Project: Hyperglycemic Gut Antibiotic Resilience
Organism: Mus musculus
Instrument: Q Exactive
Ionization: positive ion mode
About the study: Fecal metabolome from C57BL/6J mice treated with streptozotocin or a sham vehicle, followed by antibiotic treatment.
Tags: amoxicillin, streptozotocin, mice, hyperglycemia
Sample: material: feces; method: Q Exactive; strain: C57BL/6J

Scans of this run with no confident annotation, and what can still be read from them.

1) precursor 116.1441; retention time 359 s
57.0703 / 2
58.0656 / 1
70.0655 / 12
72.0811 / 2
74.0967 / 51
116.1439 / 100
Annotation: C7H18N+; most likely C7H17N as [M+H]+. No structure assigned. Class: Organonitrogen compounds.
Peak assignments: 72.0811: C4H10N+ (loss of C3H8); 74.0967: C4H12N+ (loss of C3H6); 116.1439: C7H18N+ precursor
Candidates for C7H17N [M+H]+, with the chance of each: Butylisopropylamine, CCCCNC(C)C (17%); methanidyl(dipropyl)azanium, [CH2-][NH+](CCC)CCC (3%); something else (80%)

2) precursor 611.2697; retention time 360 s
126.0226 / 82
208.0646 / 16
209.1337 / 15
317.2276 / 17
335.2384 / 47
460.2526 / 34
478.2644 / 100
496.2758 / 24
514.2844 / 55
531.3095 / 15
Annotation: C26H47N2O10S2+; most likely C26H43NO10S2 as [M+NH4]+. No structure assigned.
Peak assignments: 126.0226: C2H8NO3S+; 208.0646: C7H14NO4S+; 460.2526: C22H38NO9+; 496.2758: C23H46NO6S2+; 514.2844: C26H44NO7S+ (loss of H3NO3S); 531.3095: C26H47N2O7S+ (loss of SO3)
Candidates for C26H43NO10S2 [M+NH4]+, with the chance of each: CC(CCC(=O)NCCS(=O)(=O)O)C1CCC2C3C(=O)CC4CC(OS(=O)(=O)O)CCC4(C)C3CC(O)C12C (in silico) (6%); CC(CCC(=O)NCCS(=O)(=O)O)C1CCC2C3C(OS(=O)(=O)O)CC4CC(=O)CCC4(C)C3CC(O)C12C (in silico) (4%); something else (90%)

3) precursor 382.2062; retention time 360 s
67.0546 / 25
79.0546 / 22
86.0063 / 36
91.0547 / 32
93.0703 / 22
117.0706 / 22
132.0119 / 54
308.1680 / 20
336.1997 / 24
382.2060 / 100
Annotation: Best ion formula, uncertain: C20H32NO4S+.
Peak assignments: 67.0546: C5H7+; 79.0546: C6H7+; 86.0063: C3H4NS+; 91.0547: C7H7+; 93.0703: C7H9+; 117.0706: C9H9+; 132.0119: C4H6NO2S+; 308.1680: C17H26NO2S+ (loss of C3H6O2); 336.1997: C19H30NO2S+ (loss of CH2O2); 382.2060: C20H32NO4S+ precursor

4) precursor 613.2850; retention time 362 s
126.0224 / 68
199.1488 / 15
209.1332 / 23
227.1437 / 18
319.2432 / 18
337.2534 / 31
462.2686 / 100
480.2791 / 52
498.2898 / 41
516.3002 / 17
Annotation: Tentatively 3-Sulfocholyltaurine, CC(CCC(=O)NCCS(=O)(=O)O)C1CCC2C3C(O)CC4CC(OS(=O)(=O)O)CCC4(C)C3CC(O)C12C or a related isomer (C26H45NO10S2, [M+NH4]+). Class: Steroids and steroid derivatives.
Peak assignments: 126.0224: C2H8NO3S+; 199.1488: C15H19+; 227.1437: C16H19O+; 462.2686: C22H40NO9+; 480.2791: C22H42NO10+; 516.3002: C26H46NO7S+ (loss of H3NO3S)
Candidates for C26H45NO10S2 [M+NH4]+, with the chance of each: 3-Sulfocholyltaurine, CC(CCC(=O)NCCS(=O)(=O)O)C1CCC2C3C(O)CC4CC(OS(=O)(=O)O)CCC4(C)C3CC(O)C12C (26%); CC(CCC(=O)NCCS(=O)(=O)O)C1CCC2C3C(OS(=O)(=O)O)CC4CC(O)CCC4(C)C3CC(O)C12C (16%); something else (58%)

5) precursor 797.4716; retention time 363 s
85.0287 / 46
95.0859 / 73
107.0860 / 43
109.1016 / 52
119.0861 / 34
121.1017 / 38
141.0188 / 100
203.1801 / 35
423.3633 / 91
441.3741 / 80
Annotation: Tentatively Soyasaponin III, CC1(C)CC(O)C2(C)CCC3(C)C(=CCC4C5(C)CCC(OC6OC(C(=O)O)C(O)C(O)C6OC6OC(CO)C(O)C(O)C6O)C(C)(CO)C5CCC43C)C2C1 or a related isomer (C42H68O14, [M+H]+).
Peak assignments: 85.0287: C4H5O2+; 95.0859: C7H11+; 107.0860: C8H11+; 109.1016: C8H13+; 119.0861: C9H11+; 121.1017: C9H13+; 141.0188: C6H5O4+; 203.1801: C15H23+; 423.3633: C30H47O+; 441.3741: C30H49O2+
Candidates for C42H68O14 [M+H]+, with the chance of each: Soyasaponin III, CC1(C)CC(O)C2(C)CCC3(C)C(=CCC4C5(C)CCC(OC6OC(C(=O)O)C(O)C(O)C6OC6OC(CO)C(O)C(O)C6O)C(C)(CO)C5CCC43C)C2C1 (29%); something else (71%)

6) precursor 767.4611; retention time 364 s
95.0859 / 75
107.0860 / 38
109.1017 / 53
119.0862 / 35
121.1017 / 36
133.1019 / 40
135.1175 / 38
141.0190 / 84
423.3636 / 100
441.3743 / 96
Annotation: Likely Soyasaponin IV, CC1(C)CC(O)C2(C)CCC3(C)C(=CCC4C5(C)CCC(OC6OC(C(=O)O)C(O)C(O)C6OC6OCC(O)C(O)C6O)C(C)(CO)C5CCC43C)C2C1 or a close isomer (C41H66O13, [M+H]+). Class: Prenol lipids.
Peak assignments: 95.0859: C7H11+; 107.0860: C8H11+; 109.1017: C8H13+; 119.0862: C9H11+; 121.1017: C9H13+; 133.1019: C10H13+; 135.1175: C10H15+; 141.0190: C6H5O4+; 423.3636: C30H47O+; 441.3743: C30H49O2+
Candidates for C41H66O13 [M+H]+, with the chance of each: Soyasaponin IV, CC1(C)CC(O)C2(C)CCC3(C)C(=CCC4C5(C)CCC(OC6OC(C(=O)O)C(O)C(O)C6OC6OCC(O)C(O)C6O)C(C)(CO)C5CCC43C)C2C1 (18%); something else (82%)

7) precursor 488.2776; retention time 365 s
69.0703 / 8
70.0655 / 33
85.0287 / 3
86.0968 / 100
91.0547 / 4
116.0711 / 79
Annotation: Best ion formula, uncertain: C26H38N3O6+. Class: Carboxylic acids and derivatives.
Peak assignments: 69.0703: C5H9+; 70.0655: C4H8N+; 86.0968: C5H12N+; 116.0711: C5H10NO2+

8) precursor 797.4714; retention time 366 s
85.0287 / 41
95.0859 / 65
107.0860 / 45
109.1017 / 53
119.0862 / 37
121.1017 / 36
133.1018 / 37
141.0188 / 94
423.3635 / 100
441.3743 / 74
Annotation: Tentatively Soyasaponin III, CC1(C)CC(O)C2(C)CCC3(C)C(=CCC4C5(C)CCC(OC6OC(C(=O)O)C(O)C(O)C6OC6OC(CO)C(O)C(O)C6O)C(C)(CO)C5CCC43C)C2C1 or a related isomer (C42H68O14, [M+H]+).
Peak assignments: 85.0287: C4H5O2+; 95.0859: C7H11+; 107.0860: C8H11+; 109.1017: C8H13+; 119.0862: C9H11+; 121.1017: C9H13+; 133.1018: C10H13+; 141.0188: C6H5O4+; 423.3635: C30H47O+; 441.3743: C30H49O2+
Candidates for C42H68O14 [M+H]+, with the chance of each: Soyasaponin III, CC1(C)CC(O)C2(C)CCC3(C)C(=CCC4C5(C)CCC(OC6OC(C(=O)O)C(O)C(O)C6OC6OC(CO)C(O)C(O)C6O)C(C)(CO)C5CCC43C)C2C1 (29%); something else (71%)

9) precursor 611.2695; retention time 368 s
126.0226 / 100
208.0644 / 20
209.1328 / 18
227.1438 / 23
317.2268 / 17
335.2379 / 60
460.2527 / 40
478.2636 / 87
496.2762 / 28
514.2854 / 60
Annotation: C26H47N2O10S2+; most likely C26H43NO10S2 as [M+NH4]+. No structure assigned.
Peak assignments: 126.0226: C2H8NO3S+; 208.0644: C7H14NO4S+; 227.1438: C16H19O+; 460.2527: C22H38NO9+; 478.2636: C22H40NO10+; 496.2762: C23H46NO6S2+; 514.2854: C26H44NO7S+ (loss of H3NO3S)
Candidates for C26H43NO10S2 [M+NH4]+, with the chance of each: CC(CCC(=O)NCCS(=O)(=O)O)C1CCC2C3C(=O)CC4CC(OS(=O)(=O)O)CCC4(C)C3CC(O)C12C (in silico) (6%); CC(CCC(=O)NCCS(=O)(=O)O)C1CCC2C3C(OS(=O)(=O)O)CC4CC(=O)CCC4(C)C3CC(O)C12C (in silico) (4%); something else (90%)

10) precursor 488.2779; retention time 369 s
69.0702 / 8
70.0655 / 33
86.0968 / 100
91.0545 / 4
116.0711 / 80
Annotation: Best ion formula, uncertain: C26H38N3O6+. Class: Carboxylic acids and derivatives.
Peak assignments: 69.0702: C5H9+; 70.0655: C4H8N+; 86.0968: C5H12N+; 91.0545: C7H7+; 116.0711: C5H10NO2+

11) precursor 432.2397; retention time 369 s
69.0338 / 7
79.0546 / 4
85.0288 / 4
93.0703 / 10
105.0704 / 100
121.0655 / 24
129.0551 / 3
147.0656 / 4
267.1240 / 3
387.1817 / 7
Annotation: Best ion formula, uncertain: C24H34NO6+.
Peak assignments: 69.0338: C4H5O+; 93.0703: C7H9+; 105.0704: C8H9+; 121.0655: C8H9O+; 147.0656: C6H11O4+; 387.1817: C22H27O6+ (loss of C2H7N)

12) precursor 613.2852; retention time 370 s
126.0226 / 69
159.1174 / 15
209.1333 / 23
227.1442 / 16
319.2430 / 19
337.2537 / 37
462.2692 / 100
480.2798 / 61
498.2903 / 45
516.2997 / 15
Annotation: Tentatively 3-Sulfocholyltaurine, CC(CCC(=O)NCCS(=O)(=O)O)C1CCC2C3C(O)CC4CC(OS(=O)(=O)O)CCC4(C)C3CC(O)C12C or a related isomer (C26H45NO10S2, [M+NH4]+). Class: Steroids and steroid derivatives.
Peak assignments: 126.0226: C2H8NO3S+; 159.1174: C12H15+; 227.1442: C16H19O+; 498.2903: C23H48NO6S2+; 516.2997: C26H46NO7S+ (loss of H3NO3S)
Candidates for C26H45NO10S2 [M+NH4]+, with the chance of each: 3-Sulfocholyltaurine, CC(CCC(=O)NCCS(=O)(=O)O)C1CCC2C3C(O)CC4CC(OS(=O)(=O)O)CCC4(C)C3CC(O)C12C (26%); CC(CCC(=O)NCCS(=O)(=O)O)C1CCC2C3C(OS(=O)(=O)O)CC4CC(O)CCC4(C)C3CC(O)C12C (16%); something else (58%)

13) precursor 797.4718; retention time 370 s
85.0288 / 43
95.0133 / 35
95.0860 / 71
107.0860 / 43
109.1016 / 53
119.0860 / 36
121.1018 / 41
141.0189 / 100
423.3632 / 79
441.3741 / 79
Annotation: Tentatively Soyasaponin III, CC1(C)CC(O)C2(C)CCC3(C)C(=CCC4C5(C)CCC(OC6OC(C(=O)O)C(O)C(O)C6OC6OC(CO)C(O)C(O)C6O)C(C)(CO)C5CCC43C)C2C1 or a related isomer (C42H68O14, [M+H]+).
Peak assignments: 85.0288: C4H5O2+; 95.0133: C5H3O2+; 95.0860: C7H11+; 107.0860: C8H11+; 109.1016: C8H13+; 119.0860: C9H11+; 121.1018: C9H13+; 141.0189: C6H5O4+; 423.3632: C30H47O+; 441.3741: C30H49O2+
Candidates for C42H68O14 [M+H]+, with the chance of each: Soyasaponin III, CC1(C)CC(O)C2(C)CCC3(C)C(=CCC4C5(C)CCC(OC6OC(C(=O)O)C(O)C(O)C6OC6OC(CO)C(O)C(O)C6O)C(C)(CO)C5CCC43C)C2C1 (29%); something else (71%)

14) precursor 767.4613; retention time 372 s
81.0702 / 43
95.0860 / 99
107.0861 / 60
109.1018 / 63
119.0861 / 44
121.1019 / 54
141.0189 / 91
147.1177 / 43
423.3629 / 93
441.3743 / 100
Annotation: Likely Soyasaponin IV, CC1(C)CC(O)C2(C)CCC3(C)C(=CCC4C5(C)CCC(OC6OC(C(=O)O)C(O)C(O)C6OC6OCC(O)C(O)C6O)C(C)(CO)C5CCC43C)C2C1 or a close isomer (C41H66O13, [M+H]+). Class: Prenol lipids.
Peak assignments: 81.0702: C6H9+; 95.0860: C7H11+; 107.0861: C8H11+; 109.1018: C8H13+; 119.0861: C9H11+; 121.1019: C9H13+; 141.0189: C6H5O4+; 147.1177: C11H15+; 423.3629: C30H47O+; 441.3743: C30H49O2+
Candidates for C41H66O13 [M+H]+, with the chance of each: Soyasaponin IV, CC1(C)CC(O)C2(C)CCC3(C)C(=CCC4C5(C)CCC(OC6OC(C(=O)O)C(O)C(O)C6OC6OCC(O)C(O)C6O)C(C)(CO)C5CCC43C)C2C1 (18%); something else (82%)

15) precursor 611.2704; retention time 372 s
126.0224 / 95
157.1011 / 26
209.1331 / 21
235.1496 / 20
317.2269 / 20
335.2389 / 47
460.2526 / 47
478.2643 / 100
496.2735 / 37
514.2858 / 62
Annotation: C26H47N2O10S2+; most likely C26H43NO10S2 as [M+NH4]+. No structure assigned.
Peak assignments: 126.0224: C2H8NO3S+; 157.1011: C12H13+; 460.2526: C22H38NO9+; 514.2858: C26H44NO7S+ (loss of H3NO3S)
Candidates for C26H43NO10S2 [M+NH4]+, with the chance of each: CC(CCC(=O)NCCS(=O)(=O)O)C1CCC2C3C(=O)CC4CC(OS(=O)(=O)O)CCC4(C)C3CC(O)C12C (in silico) (6%); CC(CCC(=O)NCCS(=O)(=O)O)C1CCC2C3C(OS(=O)(=O)O)CC4CC(=O)CCC4(C)C3CC(O)C12C (in silico) (4%); something else (90%)

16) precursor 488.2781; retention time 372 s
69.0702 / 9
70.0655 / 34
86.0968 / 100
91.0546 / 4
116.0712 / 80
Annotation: Best ion formula, uncertain: C26H38N3O6+. Class: Carboxylic acids and derivatives.
Peak assignments: 69.0702: C5H9+; 70.0655: C4H8N+; 86.0968: C5H12N+; 116.0712: C5H10NO2+

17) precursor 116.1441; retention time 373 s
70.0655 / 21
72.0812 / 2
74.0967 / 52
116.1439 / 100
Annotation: C7H18N+; most likely C7H17N as [M+H]+. No structure assigned. Class: Organonitrogen compounds.
Peak assignments: 74.0967: C4H12N+ (loss of C3H6); 116.1439: C7H18N+ precursor
Candidates for C7H17N [M+H]+, with the chance of each: Butylisopropylamine, CCCCNC(C)C (17%); methanidyl(dipropyl)azanium, [CH2-][NH+](CCC)CCC (3%); something else (80%)

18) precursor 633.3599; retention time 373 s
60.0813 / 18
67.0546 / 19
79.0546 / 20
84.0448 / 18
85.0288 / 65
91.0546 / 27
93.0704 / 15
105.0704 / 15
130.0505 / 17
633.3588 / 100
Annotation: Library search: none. Formula: undetermined. Low-mass fragments fit 130.0505 C5H8NO3+, 105.0704 C8H9+, 93.0704 C7H9+, 91.0546 C7H7+, 85.0288 C4H5O2+, 84.0448 C4H6NO+, 79.0546 C6H7+, 67.0546 C5H7+, 60.0813 C3H10N+. Often a marker: 91.0546 (benzyl or tropylium), 85.0288 (the acylcarnitine marker), 84.0448 (glutamate or glutamine fragment); isomers are possible.

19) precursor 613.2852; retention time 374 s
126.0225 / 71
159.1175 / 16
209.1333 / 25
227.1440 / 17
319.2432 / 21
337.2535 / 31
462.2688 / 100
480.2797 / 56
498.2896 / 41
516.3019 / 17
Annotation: Tentatively 3-Sulfocholyltaurine, CC(CCC(=O)NCCS(=O)(=O)O)C1CCC2C3C(O)CC4CC(OS(=O)(=O)O)CCC4(C)C3CC(O)C12C or a related isomer (C26H45NO10S2, [M+NH4]+). Class: Steroids and steroid derivatives.
Peak assignments: 126.0225: C2H8NO3S+; 159.1175: C12H15+; 227.1440: C16H19O+; 462.2688: C22H40NO9+; 516.3019: C26H46NO7S+ (loss of H3NO3S)
Candidates for C26H45NO10S2 [M+NH4]+, with the chance of each: 3-Sulfocholyltaurine, CC(CCC(=O)NCCS(=O)(=O)O)C1CCC2C3C(O)CC4CC(OS(=O)(=O)O)CCC4(C)C3CC(O)C12C (26%); CC(CCC(=O)NCCS(=O)(=O)O)C1CCC2C3C(OS(=O)(=O)O)CC4CC(O)CCC4(C)C3CC(O)C12C (16%); something else (58%)

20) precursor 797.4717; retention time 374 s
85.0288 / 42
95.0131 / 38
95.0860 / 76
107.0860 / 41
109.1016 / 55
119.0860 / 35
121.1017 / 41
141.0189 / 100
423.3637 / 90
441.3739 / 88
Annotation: Tentatively Soyasaponin III, CC1(C)CC(O)C2(C)CCC3(C)C(=CCC4C5(C)CCC(OC6OC(C(=O)O)C(O)C(O)C6OC6OC(CO)C(O)C(O)C6O)C(C)(CO)C5CCC43C)C2C1 or a related isomer (C42H68O14, [M+H]+).
Peak assignments: 85.0288: C4H5O2+; 95.0131: C5H3O2+; 95.0860: C7H11+; 107.0860: C8H11+; 109.1016: C8H13+; 119.0860: C9H11+; 121.1017: C9H13+; 141.0189: C6H5O4+; 423.3637: C30H47O+; 441.3739: C30H49O2+
Candidates for C42H68O14 [M+H]+, with the chance of each: Soyasaponin III, CC1(C)CC(O)C2(C)CCC3(C)C(=CCC4C5(C)CCC(OC6OC(C(=O)O)C(O)C(O)C6OC6OC(CO)C(O)C(O)C6O)C(C)(CO)C5CCC43C)C2C1 (29%); something else (71%)

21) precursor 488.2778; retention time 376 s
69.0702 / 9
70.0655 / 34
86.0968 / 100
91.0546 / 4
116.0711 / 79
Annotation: Best ion formula, uncertain: C26H38N3O6+. Class: Carboxylic acids and derivatives.
Peak assignments: 69.0702: C5H9+; 70.0655: C4H8N+; 86.0968: C5H12N+; 116.0711: C5H10NO2+

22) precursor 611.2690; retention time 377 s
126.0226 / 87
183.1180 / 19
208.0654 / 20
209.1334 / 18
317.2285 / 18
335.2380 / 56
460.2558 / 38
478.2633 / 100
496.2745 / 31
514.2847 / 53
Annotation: C26H47N2O10S2+; most likely C26H43NO10S2 as [M+NH4]+. No structure assigned.
Peak assignments: 126.0226: C2H8NO3S+; 183.1180: C14H15+; 208.0654: C7H14NO4S+; 478.2633: C22H40NO10+; 496.2745: C23H46NO6S2+; 514.2847: C26H44NO7S+ (loss of H3NO3S)
Candidates for C26H43NO10S2 [M+NH4]+, with the chance of each: CC(CCC(=O)NCCS(=O)(=O)O)C1CCC2C3C(=O)CC4CC(OS(=O)(=O)O)CCC4(C)C3CC(O)C12C (in silico) (6%); CC(CCC(=O)NCCS(=O)(=O)O)C1CCC2C3C(OS(=O)(=O)O)CC4CC(=O)CCC4(C)C3CC(O)C12C (in silico) (4%); something else (90%)

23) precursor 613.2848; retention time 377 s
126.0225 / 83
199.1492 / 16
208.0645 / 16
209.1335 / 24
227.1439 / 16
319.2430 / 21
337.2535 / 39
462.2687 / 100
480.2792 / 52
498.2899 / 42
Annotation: Tentatively 3-Sulfocholyltaurine, CC(CCC(=O)NCCS(=O)(=O)O)C1CCC2C3C(O)CC4CC(OS(=O)(=O)O)CCC4(C)C3CC(O)C12C or a related isomer (C26H45NO10S2, [M+NH4]+). Class: Steroids and steroid derivatives.
Peak assignments: 126.0225: C2H8NO3S+; 199.1492: C15H19+; 208.0645: C7H14NO4S+; 227.1439: C16H19O+; 462.2687: C22H40NO9+; 480.2792: C22H42NO10+
Candidates for C26H45NO10S2 [M+NH4]+, with the chance of each: 3-Sulfocholyltaurine, CC(CCC(=O)NCCS(=O)(=O)O)C1CCC2C3C(O)CC4CC(OS(=O)(=O)O)CCC4(C)C3CC(O)C12C (26%); CC(CCC(=O)NCCS(=O)(=O)O)C1CCC2C3C(OS(=O)(=O)O)CC4CC(O)CCC4(C)C3CC(O)C12C (16%); something else (58%)

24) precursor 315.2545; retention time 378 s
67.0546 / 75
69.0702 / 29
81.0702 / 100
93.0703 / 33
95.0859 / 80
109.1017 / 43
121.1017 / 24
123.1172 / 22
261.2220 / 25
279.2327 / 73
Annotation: Tentatively the lipid FA 18:1;O2 (C18H34O4, [M+H]+).
Peak assignments: 67.0546: C5H7+; 69.0702: C5H9+; 81.0702: C6H9+; 93.0703: C7H9+; 95.0859: C7H11+; 109.1017: C8H13+; 121.1017: C9H13+; 123.1172: C9H15+; 261.2220: C18H29O+ (loss of 3 H2O); 279.2327: C18H31O2+ (loss of 2 H2O)

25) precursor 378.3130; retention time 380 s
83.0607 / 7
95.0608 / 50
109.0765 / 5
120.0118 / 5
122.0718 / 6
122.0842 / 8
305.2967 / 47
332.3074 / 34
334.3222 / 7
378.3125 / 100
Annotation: Composition C22H40N3O2+; not identified further. Class: Carboxylic acids and derivatives. This scan alone may not settle the call.
Peak assignments: 83.0607: C4H7N2+; 95.0608: C5H7N2+; 109.0765: C6H9N2+; 122.0718: C6H8N3+; 122.0842: C7H10N2+•; 305.2967: C20H37N2+ (loss of C2H3NO2); 332.3074: C21H38N3+ (loss of CH2O2); 334.3222: C21H40N3+ (loss of CO2); 378.3125: C22H40N3O2+ precursor
Candidates for C22H39N3O2 [M+H]+, with the chance of each: CCCCCCC=CCCCCCCCCNC(Cc1cnc[nH]1)C(=O)O (in silico) (6%); CCCCCCCCCCCCCCCC1NC(C(=O)O)Cc2[nH]cnc21 (in silico) (5%); something else (89%)

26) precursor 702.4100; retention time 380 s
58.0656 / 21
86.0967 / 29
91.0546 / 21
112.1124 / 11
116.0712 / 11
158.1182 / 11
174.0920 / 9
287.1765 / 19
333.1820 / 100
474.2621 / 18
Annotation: C36H56N5O9+; most likely C36H55N5O9 as [M+H]+. No structure assigned. Class: Carboxylic acids and derivatives.
Peak assignments: 58.0656: C3H8N+; 86.0967: C5H12N+; 91.0546: C7H7+; 112.1124: C7H14N+; 116.0712: C5H10NO2+; 158.1182: C8H16NO2+; 174.0920: C11H12NO+; 287.1765: C17H23N2O2+; 333.1820: C18H25N2O4+; 474.2621: C25H36N3O6+

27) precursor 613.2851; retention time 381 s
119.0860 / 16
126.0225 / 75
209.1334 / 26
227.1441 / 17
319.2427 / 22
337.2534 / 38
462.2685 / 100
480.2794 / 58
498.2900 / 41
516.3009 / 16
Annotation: Tentatively 3-Sulfocholyltaurine, CC(CCC(=O)NCCS(=O)(=O)O)C1CCC2C3C(O)CC4CC(OS(=O)(=O)O)CCC4(C)C3CC(O)C12C or a related isomer (C26H45NO10S2, [M+NH4]+). Class: Steroids and steroid derivatives.
Peak assignments: 119.0860: C9H11+; 126.0225: C2H8NO3S+; 227.1441: C16H19O+; 462.2685: C22H40NO9+; 480.2794: C22H42NO10+; 498.2900: C23H48NO6S2+; 516.3009: C26H46NO7S+ (loss of H3NO3S)
Candidates for C26H45NO10S2 [M+NH4]+, with the chance of each: 3-Sulfocholyltaurine, CC(CCC(=O)NCCS(=O)(=O)O)C1CCC2C3C(O)CC4CC(OS(=O)(=O)O)CCC4(C)C3CC(O)C12C (26%); CC(CCC(=O)NCCS(=O)(=O)O)C1CCC2C3C(OS(=O)(=O)O)CC4CC(O)CCC4(C)C3CC(O)C12C (16%); something else (58%)

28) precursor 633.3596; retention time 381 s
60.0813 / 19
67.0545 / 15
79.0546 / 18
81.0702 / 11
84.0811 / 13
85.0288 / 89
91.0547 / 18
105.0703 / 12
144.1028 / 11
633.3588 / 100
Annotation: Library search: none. Formula: undetermined. Low-mass fragments fit 105.0703 C8H9+, 91.0547 C7H7+, 85.0288 C4H5O2+, 84.0811 C5H10N+, 81.0702 C6H9+, 79.0546 C6H7+, 67.0545 C5H7+, 60.0813 C3H10N+. Often a marker: 91.0547 (benzyl or tropylium), 85.0288 (the acylcarnitine marker); isomers are possible.

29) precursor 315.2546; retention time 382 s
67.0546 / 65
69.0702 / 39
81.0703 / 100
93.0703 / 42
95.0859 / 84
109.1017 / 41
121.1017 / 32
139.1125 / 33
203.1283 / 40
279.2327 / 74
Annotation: Tentatively the lipid FA 18:1;O2 (C18H34O4, [M+H]+).
Peak assignments: 67.0546: C5H7+; 69.0702: C5H9+; 81.0703: C6H9+; 93.0703: C7H9+; 95.0859: C7H11+; 109.1017: C8H13+; 121.1017: C9H13+; 139.1125: C9H15O+; 203.1283: C10H19O4+; 279.2327: C18H31O2+ (loss of 2 H2O)

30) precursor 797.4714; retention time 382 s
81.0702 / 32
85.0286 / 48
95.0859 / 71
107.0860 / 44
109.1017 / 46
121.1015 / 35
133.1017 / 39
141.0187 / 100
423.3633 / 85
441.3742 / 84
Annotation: Tentatively Soyasaponin III, CC1(C)CC(O)C2(C)CCC3(C)C(=CCC4C5(C)CCC(OC6OC(C(=O)O)C(O)C(O)C6OC6OC(CO)C(O)C(O)C6O)C(C)(CO)C5CCC43C)C2C1 or a related isomer (C42H68O14, [M+H]+).
Peak assignments: 81.0702: C6H9+; 85.0286: C4H5O2+; 95.0859: C7H11+; 107.0860: C8H11+; 109.1017: C8H13+; 121.1015: C9H13+; 133.1017: C10H13+; 141.0187: C6H5O4+; 423.3633: C30H47O+; 441.3742: C30H49O2+
Candidates for C42H68O14 [M+H]+, with the chance of each: Soyasaponin III, CC1(C)CC(O)C2(C)CCC3(C)C(=CCC4C5(C)CCC(OC6OC(C(=O)O)C(O)C(O)C6OC6OC(CO)C(O)C(O)C6O)C(C)(CO)C5CCC43C)C2C1 (29%); something else (71%)

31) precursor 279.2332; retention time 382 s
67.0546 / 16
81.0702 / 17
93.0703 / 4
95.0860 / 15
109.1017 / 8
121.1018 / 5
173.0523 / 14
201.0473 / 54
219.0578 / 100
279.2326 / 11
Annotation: Composition C18H31O2+; not identified further.

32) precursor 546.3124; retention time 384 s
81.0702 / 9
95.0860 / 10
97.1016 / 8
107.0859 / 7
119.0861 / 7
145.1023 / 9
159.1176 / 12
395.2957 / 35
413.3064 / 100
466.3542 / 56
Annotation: Composition C27H48NO8S+; not identified further.

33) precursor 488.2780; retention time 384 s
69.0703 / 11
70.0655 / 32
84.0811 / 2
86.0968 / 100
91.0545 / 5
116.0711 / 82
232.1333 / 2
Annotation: Best ion formula, uncertain: C26H38N3O6+. Class: Carboxylic acids and derivatives.
Peak assignments: 69.0703: C5H9+; 70.0655: C4H8N+; 86.0968: C5H12N+; 91.0545: C7H7+; 116.0711: C5H10NO2+

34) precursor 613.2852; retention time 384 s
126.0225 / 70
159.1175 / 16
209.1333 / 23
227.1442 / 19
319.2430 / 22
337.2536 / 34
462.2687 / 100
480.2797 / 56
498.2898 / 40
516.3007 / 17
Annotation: Tentatively 3-Sulfocholyltaurine, CC(CCC(=O)NCCS(=O)(=O)O)C1CCC2C3C(O)CC4CC(OS(=O)(=O)O)CCC4(C)C3CC(O)C12C or a related isomer (C26H45NO10S2, [M+NH4]+). Class: Steroids and steroid derivatives.
Peak assignments: 126.0225: C2H8NO3S+; 159.1175: C12H15+; 227.1442: C16H19O+; 462.2687: C22H40NO9+; 516.3007: C26H46NO7S+ (loss of H3NO3S)
Candidates for C26H45NO10S2 [M+NH4]+, with the chance of each: 3-Sulfocholyltaurine, CC(CCC(=O)NCCS(=O)(=O)O)C1CCC2C3C(O)CC4CC(OS(=O)(=O)O)CCC4(C)C3CC(O)C12C (26%); CC(CCC(=O)NCCS(=O)(=O)O)C1CCC2C3C(OS(=O)(=O)O)CC4CC(O)CCC4(C)C3CC(O)C12C (16%); something else (58%)
